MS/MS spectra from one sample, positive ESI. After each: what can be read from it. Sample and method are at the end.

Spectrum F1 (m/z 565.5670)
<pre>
241.0015:26
281.2944:135 C18H37N2+
282.2791:216 C18H36NO+
297.7603:28
299.3058:170 C18H39N2O+
309.3271:77 C20H41N2+
310.3105:179 C20H40NO+
327.3366:174 C20H43N2O+
479.9012:27
565.5665:999 C36H73N2O2+ (precursor)
</pre>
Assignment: [M+H]+ of C36H72N2O2; probably N-[2-(hexadecanoylamino)ethyl]octadecanamide, CCCCCCCCCCCCCCCCCC(=O)NCCNC(=O)CCCCCCCCCCCCCCC or a near isomer. (p = 0.72). It comes off at 20.2 min. Collision energy 21.
Possible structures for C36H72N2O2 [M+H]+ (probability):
- N-[2-(hexadecanoylamino)ethyl]octadecanamide, CCCCCCCCCCCCCCCCCC(=O)NCCNC(=O)CCCCCCCCCCCCCCC, p=0.72
- other, p=0.28

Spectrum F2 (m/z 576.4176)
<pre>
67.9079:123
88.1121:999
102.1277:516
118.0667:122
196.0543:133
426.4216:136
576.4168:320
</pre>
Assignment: No confident formula. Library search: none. It comes off at 20.2 min. Collision energy 21.

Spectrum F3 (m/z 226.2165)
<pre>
86.0965:58 C5H12N+ loss of C9H16O
100.1120:33 C6H14N+ loss of C8H14O
102.1277:38 C6H16N+ loss of C8H12O
103.1313:29
126.1279:73 C8H16N+ loss of C6H12O
154.1593:37 C10H20N+ loss of C4H8O
166.1592:37 C11H20N+ loss of C3H8O
184.1705:26 C11H22NO+ loss of C3H6
201.0713:27
226.2166:999 C14H28NO+ (precursor)
</pre>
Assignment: Best ion formula, uncertain: C14H28NO+. (p = 0.84). It comes off at 20.2 min. Collision energy 21.

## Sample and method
Source: Homo sapiens; human cytomegalovirus
Mass spectrometer: Thermo Orbitrap Exploris 240
Run details: strain: primary human foreskin fibroblasts (HFF); time: 72 hours post infection; dose: 100 ug/mL; material: cultured primary fibroblast cells; method: positive mode, reversed phase C18; treatment: HCMV infection with phosphonoacetic acid
Study: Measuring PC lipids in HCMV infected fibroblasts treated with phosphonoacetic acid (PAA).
